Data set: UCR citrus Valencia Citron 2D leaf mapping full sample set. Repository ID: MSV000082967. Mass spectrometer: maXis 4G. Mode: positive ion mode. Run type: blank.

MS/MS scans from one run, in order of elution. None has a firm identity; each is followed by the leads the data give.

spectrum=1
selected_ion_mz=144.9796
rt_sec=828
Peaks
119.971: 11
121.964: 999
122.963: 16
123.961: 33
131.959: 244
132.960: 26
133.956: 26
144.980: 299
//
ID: Likely inorganic or metal-containing ion. A better scan would help confirm this. Confidence 0.64.

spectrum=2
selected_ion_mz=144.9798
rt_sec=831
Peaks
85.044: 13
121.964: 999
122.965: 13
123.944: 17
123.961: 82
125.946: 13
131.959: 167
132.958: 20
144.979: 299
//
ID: Likely inorganic or metal-containing ion. A better scan would help confirm this. Confidence 0.60.

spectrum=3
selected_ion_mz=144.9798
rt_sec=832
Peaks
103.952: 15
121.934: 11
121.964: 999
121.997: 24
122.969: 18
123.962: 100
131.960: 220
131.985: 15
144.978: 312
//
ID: Likely inorganic or metal-containing ion. A better scan would help confirm this. Confidence 0.75.

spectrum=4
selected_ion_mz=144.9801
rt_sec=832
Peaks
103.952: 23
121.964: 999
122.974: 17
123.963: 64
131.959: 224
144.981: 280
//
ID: Likely inorganic or metal-containing ion. A better scan would help confirm this. Confidence 0.74.

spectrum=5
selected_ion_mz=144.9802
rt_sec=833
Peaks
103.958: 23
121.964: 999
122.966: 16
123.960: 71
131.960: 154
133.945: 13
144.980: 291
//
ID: Likely inorganic or metal-containing ion. A better scan would help confirm this. Confidence 0.73.

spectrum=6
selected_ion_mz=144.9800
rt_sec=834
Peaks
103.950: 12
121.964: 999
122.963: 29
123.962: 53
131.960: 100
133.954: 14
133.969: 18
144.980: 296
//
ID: Likely inorganic or metal-containing ion. A better scan would help confirm this. Confidence 0.76.

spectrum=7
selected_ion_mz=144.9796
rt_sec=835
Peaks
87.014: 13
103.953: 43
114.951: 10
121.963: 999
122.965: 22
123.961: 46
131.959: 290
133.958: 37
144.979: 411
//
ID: Likely inorganic or metal-containing ion. A better scan would help confirm this. Confidence 0.76.

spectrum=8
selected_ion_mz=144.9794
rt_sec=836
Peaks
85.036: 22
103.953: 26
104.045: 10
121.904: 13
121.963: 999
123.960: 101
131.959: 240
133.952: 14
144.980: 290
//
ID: Likely inorganic or metal-containing ion. A better scan would help confirm this. Confidence 0.74.

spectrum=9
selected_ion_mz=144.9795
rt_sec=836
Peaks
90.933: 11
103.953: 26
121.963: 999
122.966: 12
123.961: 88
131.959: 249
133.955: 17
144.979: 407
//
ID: Likely inorganic or metal-containing ion. Confidence 0.80.

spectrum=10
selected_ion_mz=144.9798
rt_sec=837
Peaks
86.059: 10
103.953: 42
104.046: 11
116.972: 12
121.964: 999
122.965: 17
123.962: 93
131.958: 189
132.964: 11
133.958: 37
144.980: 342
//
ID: Likely inorganic or metal-containing ion. Confidence 0.80.

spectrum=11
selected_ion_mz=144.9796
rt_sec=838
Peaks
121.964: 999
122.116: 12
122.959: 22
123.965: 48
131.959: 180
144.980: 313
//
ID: Likely inorganic or metal-containing ion. A better scan would help confirm this. Confidence 0.78.

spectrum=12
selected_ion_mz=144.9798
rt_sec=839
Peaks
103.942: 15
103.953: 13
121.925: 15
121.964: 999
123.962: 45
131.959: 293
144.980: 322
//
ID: Likely inorganic or metal-containing ion. A better scan would help confirm this. Confidence 0.77.

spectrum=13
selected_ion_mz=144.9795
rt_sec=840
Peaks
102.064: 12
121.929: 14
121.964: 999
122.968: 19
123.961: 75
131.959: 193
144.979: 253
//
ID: Likely inorganic or metal-containing ion. A better scan would help confirm this. Confidence 0.74.

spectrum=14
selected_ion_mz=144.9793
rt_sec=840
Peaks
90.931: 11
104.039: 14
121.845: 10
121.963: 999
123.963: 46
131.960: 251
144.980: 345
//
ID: Likely inorganic or metal-containing ion. A better scan would help confirm this. Confidence 0.68.

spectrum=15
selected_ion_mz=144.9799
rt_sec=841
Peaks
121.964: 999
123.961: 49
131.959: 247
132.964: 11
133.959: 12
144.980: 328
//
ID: Likely inorganic or metal-containing ion. A better scan would help confirm this. Confidence 0.75.

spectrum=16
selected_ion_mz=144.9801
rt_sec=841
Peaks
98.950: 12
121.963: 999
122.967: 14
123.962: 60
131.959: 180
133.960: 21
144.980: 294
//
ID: Likely inorganic or metal-containing ion. A better scan would help confirm this. Confidence 0.74.

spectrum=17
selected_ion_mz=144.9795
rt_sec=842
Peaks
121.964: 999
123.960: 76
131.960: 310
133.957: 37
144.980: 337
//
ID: Likely inorganic or metal-containing ion. A better scan would help confirm this. Confidence 0.72.

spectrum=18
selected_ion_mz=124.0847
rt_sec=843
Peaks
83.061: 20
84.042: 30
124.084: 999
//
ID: Best ion formula, uncertain: C4H11N3Na+. A better scan would help confirm this.

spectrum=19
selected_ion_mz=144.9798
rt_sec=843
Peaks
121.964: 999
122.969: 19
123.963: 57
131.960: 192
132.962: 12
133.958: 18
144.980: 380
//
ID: Likely inorganic or metal-containing ion. A better scan would help confirm this. Confidence 0.62.
